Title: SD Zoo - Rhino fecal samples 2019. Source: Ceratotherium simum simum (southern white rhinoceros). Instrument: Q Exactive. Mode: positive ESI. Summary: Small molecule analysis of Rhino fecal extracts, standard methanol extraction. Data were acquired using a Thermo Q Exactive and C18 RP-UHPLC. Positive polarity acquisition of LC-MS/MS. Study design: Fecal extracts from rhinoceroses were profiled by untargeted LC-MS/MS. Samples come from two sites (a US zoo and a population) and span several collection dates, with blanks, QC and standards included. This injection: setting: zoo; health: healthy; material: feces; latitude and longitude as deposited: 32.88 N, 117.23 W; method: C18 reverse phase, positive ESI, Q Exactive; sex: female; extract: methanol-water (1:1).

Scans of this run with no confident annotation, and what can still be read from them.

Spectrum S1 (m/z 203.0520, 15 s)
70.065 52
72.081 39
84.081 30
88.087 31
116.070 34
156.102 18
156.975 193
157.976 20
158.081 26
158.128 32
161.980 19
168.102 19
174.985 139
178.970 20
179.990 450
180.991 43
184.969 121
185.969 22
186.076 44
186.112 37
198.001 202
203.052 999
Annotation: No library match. No formula scored well.

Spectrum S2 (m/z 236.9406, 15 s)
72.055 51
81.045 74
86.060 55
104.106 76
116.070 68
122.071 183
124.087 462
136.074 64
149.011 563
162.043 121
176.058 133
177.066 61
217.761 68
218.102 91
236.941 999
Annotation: Reads as inorganic or metal-containing ion. This scan alone may not settle the call. Confidence 0.78.

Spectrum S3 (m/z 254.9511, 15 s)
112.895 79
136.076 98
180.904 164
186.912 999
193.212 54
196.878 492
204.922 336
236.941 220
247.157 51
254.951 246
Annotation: Reads as inorganic or metal-containing ion. Confidence 0.80.

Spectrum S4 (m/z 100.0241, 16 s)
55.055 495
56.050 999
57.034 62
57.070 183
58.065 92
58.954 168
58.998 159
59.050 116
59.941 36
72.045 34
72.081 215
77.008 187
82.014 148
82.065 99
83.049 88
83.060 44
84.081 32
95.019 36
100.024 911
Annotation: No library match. No formula scored well. Mass differences fit H2O to 82.014.

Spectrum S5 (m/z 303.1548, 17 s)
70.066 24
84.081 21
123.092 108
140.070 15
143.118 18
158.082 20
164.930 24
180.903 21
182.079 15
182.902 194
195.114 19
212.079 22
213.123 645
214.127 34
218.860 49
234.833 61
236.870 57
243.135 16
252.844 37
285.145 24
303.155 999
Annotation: Tentative composition C13H23N2O6+. This scan alone may not settle the call. Confidence 0.72.
Chance of each structure for C13H22N2O6 [M+H]+: Palythinol, COC1=C(NC(C)CO)CC(O)(CO)CC1=NCC(=O)O, p=0.10; COC1=C(NCCO)CC(O)(CO)CC1=[N+](C)CC(=O)[O-], p=0.04; something else, p=0.86
Assigned peaks: 303.155 C13H23N2O6+ precursor; 213.123 C10H17N2O3+ (C3H6O3 lost); 123.092 C7H11N2+

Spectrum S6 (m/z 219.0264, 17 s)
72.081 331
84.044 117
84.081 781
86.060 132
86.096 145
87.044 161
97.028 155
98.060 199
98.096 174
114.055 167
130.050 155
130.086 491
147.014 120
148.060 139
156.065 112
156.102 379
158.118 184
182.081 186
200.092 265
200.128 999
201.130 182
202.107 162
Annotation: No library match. No formula scored well. Small ions: 130.050 C5H8NO3+, 114.055 C5H8NO2+, 97.028 C5H5O2+, 86.060 C4H8NO+, 84.044 C4H6NO+.

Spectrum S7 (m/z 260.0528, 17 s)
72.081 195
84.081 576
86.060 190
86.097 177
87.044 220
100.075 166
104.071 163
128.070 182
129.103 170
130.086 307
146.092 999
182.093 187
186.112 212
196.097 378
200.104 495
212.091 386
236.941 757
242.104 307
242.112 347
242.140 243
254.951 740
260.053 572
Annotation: Tentative composition C6H15NO8P+. The call may need more than this one scan.

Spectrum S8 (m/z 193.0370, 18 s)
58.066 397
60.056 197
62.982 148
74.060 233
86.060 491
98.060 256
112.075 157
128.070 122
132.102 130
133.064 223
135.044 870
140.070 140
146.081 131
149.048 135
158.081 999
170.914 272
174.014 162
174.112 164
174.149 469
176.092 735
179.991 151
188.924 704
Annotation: The ion is C7H10KN2O2+. Another ion of the same compound would help confirm this.

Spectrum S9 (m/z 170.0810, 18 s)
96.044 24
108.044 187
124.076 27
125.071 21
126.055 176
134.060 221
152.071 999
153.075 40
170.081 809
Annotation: Likely pyridoxine, Cc1ncc(CO)c(CO)c1O (C8H11NO3, [M+H]+). Class: Pyridines and derivatives. Confidence 0.80.
Chance of each structure for C8H11NO3 [M+H]+: pyridoxine, Cc1ncc(CO)c(CO)c1O, p=0.80; something else, p=0.20
Assigned peaks: 170.081 C8H12NO3+ precursor; 152.071 C8H10NO2+ (H2O lost); 134.060 C8H8NO+ (2 H2O lost); 126.055 C6H8NO2+ (C2H4O lost); 108.044 C6H6NO+ (C2H6O2 lost)

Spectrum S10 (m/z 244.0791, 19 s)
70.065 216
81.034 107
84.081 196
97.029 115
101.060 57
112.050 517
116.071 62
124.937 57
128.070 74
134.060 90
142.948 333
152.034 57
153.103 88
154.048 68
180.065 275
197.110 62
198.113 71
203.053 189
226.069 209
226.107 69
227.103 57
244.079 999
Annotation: C8H15NNaO6+; most likely C8H15NO6 as [M+Na]+. No structure assigned. This scan alone may not settle the call. Confidence 0.76.
Assigned peaks: 244.079 C8H15NNaO6+ precursor; 226.069 C8H13NNaO5+ (H2O lost); 203.053 C6H12NaO6+ (C2H3N lost); 154.048 C5H9NNaO3+ (C3H6O3 lost); 152.034 C7H6NO3+ (CH9NaO3 lost); 134.060 C8H8NO+; 128.070 C6H10NO2+; 116.071 C5H10NO2+; 101.060 C5H9O2+; 97.029 C5H5O2+; 84.081 C5H10N+; 81.034 C5H5O+; 70.065 C4H8N+

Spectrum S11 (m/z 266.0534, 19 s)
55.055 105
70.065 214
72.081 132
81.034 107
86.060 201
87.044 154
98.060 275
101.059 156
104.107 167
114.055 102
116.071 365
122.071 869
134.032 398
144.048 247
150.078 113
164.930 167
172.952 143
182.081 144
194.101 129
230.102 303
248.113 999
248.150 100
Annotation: Tentative composition C9H13KN3O4+. This scan alone may not settle the call. Confidence 0.87.
Assigned peaks: 182.081 C9H12NO3+ (HKN2O lost); 150.078 C8H10N2O+•; 122.071 C6H8N3+; 116.071 C5H10NO2+; 114.055 C5H8NO2+; 101.059 C5H9O2+; 98.060 C5H8NO+; 87.044 C4H7O2+; 86.060 C4H8NO+; 81.034 C5H5O+; 72.081 C4H10N+; 70.065 C4H8N+; 55.055 C4H7+

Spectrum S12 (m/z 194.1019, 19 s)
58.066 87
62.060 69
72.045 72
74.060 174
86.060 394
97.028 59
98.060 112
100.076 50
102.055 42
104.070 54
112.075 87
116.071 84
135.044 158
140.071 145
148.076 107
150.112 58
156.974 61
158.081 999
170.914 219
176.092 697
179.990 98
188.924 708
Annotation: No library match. No formula scored well. Mass differences fit H2O to 176.092, 2 H2O to 158.081, 3 H2O to 140.071. Small ions: 150.112 C6H16NO3+, 116.071 C5H10NO2+, 104.070 C4H10NO2+, 100.076 C5H10NO+, 86.060 C4H8NO+, 74.060 C3H8NO+, 72.045 C3H6NO+, 62.060 C2H8NO+.

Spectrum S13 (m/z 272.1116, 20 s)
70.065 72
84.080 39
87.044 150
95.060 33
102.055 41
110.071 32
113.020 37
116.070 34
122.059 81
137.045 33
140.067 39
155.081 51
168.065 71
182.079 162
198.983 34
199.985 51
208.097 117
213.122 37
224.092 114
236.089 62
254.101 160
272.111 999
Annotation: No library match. Candidate ion formulas, none certain: C11H15N5NaO2+, score 0.11. Mass differences fit H2O to 254.101, CH2O2 + H2O to 208.097. Small ions: 116.070 C5H10NO2+, 110.071 C5H8N3+, 102.055 C4H8NO2+, 87.044 C4H7O2+, 84.080 C5H10N+, 70.065 C4H8N+.

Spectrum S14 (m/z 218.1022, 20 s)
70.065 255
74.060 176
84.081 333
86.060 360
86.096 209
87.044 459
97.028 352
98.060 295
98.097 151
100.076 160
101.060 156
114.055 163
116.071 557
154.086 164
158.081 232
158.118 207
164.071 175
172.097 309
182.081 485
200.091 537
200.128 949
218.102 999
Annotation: The ion is C9H16NO5+. Confidence 0.92.
Assigned peaks: 218.102 C9H16NO5+ precursor; 200.091 C9H14NO4+ (H2O lost); 182.081 C9H12NO3+ (2 H2O lost); 172.097 C8H14NO3+ (CH2O2 lost); 164.071 C9H10NO2+ (3 H2O lost); 158.081 C7H12NO3+ (C2H4O2 lost); 154.086 C8H12NO2+ (CH2O2 + H2O lost); 116.071 C5H10NO2+; 114.055 C5H8NO2+; 101.060 C5H9O2+; 100.076 C5H10NO+; 98.097 C6H12N+; 98.060 C5H8NO+; 97.028 C5H5O2+; 87.044 C4H7O2+; 86.096 C5H12N+; 86.060 C4H8NO+; 84.081 C5H10N+; 74.060 C3H8NO+; 70.065 C4H8N+

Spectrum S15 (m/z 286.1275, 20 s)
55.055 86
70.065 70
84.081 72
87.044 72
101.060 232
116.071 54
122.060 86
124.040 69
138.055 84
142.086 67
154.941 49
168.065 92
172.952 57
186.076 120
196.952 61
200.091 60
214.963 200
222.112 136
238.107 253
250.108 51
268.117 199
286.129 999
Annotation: Tentative composition C13H20NO6+. Confidence 0.64.
Assigned peaks: 286.129 C13H20NO6+ precursor; 268.117 C13H18NO5+ (H2O lost); 250.108 C13H16NO4+ (2 H2O lost); 238.107 C12H16NO4+ (CH4O2 lost); 222.112 C12H16NO3+ (CH2O2 + H2O lost); 200.091 C9H14NO4+ (C4H6O2 lost); 186.076 C8H12NO4+; 168.065 C8H10NO3+; 142.086 C7H12NO2+; 138.055 C7H8NO2+; 124.040 C6H6NO2+; 122.060 C7H8NO+; 116.071 C5H10NO2+; 101.060 C5H9O2+; 87.044 C4H7O2+; 84.081 C5H10N+; 70.065 C4H8N+; 55.055 C4H7+

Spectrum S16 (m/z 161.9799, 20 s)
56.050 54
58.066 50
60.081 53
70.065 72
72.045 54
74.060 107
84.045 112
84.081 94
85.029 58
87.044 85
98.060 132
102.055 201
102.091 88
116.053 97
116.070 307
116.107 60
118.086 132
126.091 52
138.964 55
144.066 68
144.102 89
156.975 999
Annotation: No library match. No formula scored well.

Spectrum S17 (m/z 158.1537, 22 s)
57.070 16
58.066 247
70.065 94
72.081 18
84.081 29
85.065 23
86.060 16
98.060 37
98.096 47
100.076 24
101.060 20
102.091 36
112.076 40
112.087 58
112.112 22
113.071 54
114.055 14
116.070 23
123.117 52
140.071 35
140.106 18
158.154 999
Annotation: Tentatively 2,2,6,6-Tetramethyl-4-piperidinol, CC1(C)CC(O)CC(C)(C)N1 (C9H19NO, [M+H]+). Confidence 0.65.
Chance of each structure for C9H19NO [M+H]+: 2,2,6,6-Tetramethyl-4-piperidinol, CC1(C)CC(O)CC(C)(C)N1, p=0.65; something else, p=0.35
Assigned peaks: 158.154 C9H20NO+ precursor; 123.117 C9H15+ (H2O + NH3 lost); 112.112 C7H14N+ (C2H6O lost); 102.091 C5H12NO+ (C4H8 lost); 100.076 C5H10NO+ (C4H10 lost); 98.096 C6H12N+ (C3H8O lost); 86.060 C4H8NO+ (C5H12 lost); 85.065 C5H9O+ (C4H11N lost); 84.081 C5H10N+ (C4H10O lost); 72.081 C4H10N+ (C5H10O lost); 70.065 C4H8N+ (C5H12O lost); 58.066 C3H8N+; 57.070 C4H9+

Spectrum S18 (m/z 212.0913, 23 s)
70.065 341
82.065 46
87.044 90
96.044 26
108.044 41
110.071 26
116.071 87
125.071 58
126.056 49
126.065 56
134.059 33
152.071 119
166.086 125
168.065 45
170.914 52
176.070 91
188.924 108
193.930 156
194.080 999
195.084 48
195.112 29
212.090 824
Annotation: Tentative composition C10H14NO4+. This scan alone may not settle the call.

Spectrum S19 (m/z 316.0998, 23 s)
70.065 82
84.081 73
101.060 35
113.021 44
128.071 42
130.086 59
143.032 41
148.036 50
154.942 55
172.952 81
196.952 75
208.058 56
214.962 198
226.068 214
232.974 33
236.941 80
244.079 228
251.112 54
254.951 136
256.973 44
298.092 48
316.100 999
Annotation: Tentatively N-Acetylmuramic Acid, CC(=O)NC1C(O)OC(CO)C(O)C1OC(C)C(=O)O (C11H19NO8, [M+Na]+). Confidence 0.57.
Chance of each structure for C11H19NO8 [M+Na]+: N-Acetylmuramic Acid, CC(=O)NC1C(O)OC(CO)C(O)C1OC(C)C(=O)O, p=0.75; CC(=O)NC1C(O)OC(CO)C(O)C1OCCC(=O)O, p=0.04; CC(=O)NC(C=O)C(OCCC(=O)O)C(O)C(O)CO, p=0.03; something else, p=0.18
Assigned peaks: 316.100 C11H19NNaO8+ precursor; 251.112 C10H19O7+ (CNNaO lost); 244.079 C8H15NNaO6+ (C3H4O2 lost); 226.068 C8H13NNaO5+ (C3H6O3 lost); 208.058 C8H11NNaO4+; 148.036 C6H7NNaO2+; 143.032 C4H8NaO4+; 130.086 C6H12NO2+; 128.071 C6H10NO2+; 113.021 C3H6NaO3+; 101.060 C5H9O2+; 84.081 C5H10N+; 70.065 C4H8N+

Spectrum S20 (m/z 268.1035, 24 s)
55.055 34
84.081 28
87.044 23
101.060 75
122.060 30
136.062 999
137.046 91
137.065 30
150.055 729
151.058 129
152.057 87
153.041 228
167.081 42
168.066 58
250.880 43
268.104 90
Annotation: Likely Adenosine, Nc1ncnc2c1ncn2C1OC(CO)C(O)C1O (C10H13N5O4, [M+H]+). Confidence 0.74.
Chance of each structure for C10H13N5O4 [M+H]+: Adenosine, Nc1ncnc2c1ncn2C1OC(CO)C(O)C1O, p=0.74; something else, p=0.26
Assigned peaks: 268.104 C10H14N5O4+ precursor; 168.066 C8H10NO3+; 167.081 C8H11N2O2+; 153.041 C5H5N4O2+; 150.055 C8H8NO2+; 137.046 C5H5N4O+; 136.062 C5H6N5+ protonated adenine; 101.060 C5H9O2+

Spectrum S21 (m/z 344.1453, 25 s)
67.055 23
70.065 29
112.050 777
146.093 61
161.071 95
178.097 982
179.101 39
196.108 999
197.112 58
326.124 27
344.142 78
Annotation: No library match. Candidate ion formulas, none certain: C14H22N3O7+, score 0.53. If right, neutral C14H21N3O7, [M+H]+. Assuming C14H22N3O7+: assigned ions: 196.108 C9H14N3O2+, 178.097 C9H12N3O+, 161.071 C9H9N2O+, 146.093 C5H12N3O2+, 112.050 C4H6N3O+.

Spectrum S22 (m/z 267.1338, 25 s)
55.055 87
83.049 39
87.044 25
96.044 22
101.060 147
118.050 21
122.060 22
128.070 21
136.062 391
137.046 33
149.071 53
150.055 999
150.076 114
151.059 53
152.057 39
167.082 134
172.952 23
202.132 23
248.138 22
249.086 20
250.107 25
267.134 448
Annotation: Tentative composition C13H19N2O4+. Another ion of the same compound would help confirm this. Confidence 0.90.
Assigned peaks: 267.134 C13H19N2O4+ precursor; 167.082 C8H11N2O2+; 150.076 C5H12NO4+; 150.055 C8H8NO2+; 149.071 C8H9N2O+; 101.060 C5H9O2+; 55.055 C4H7+
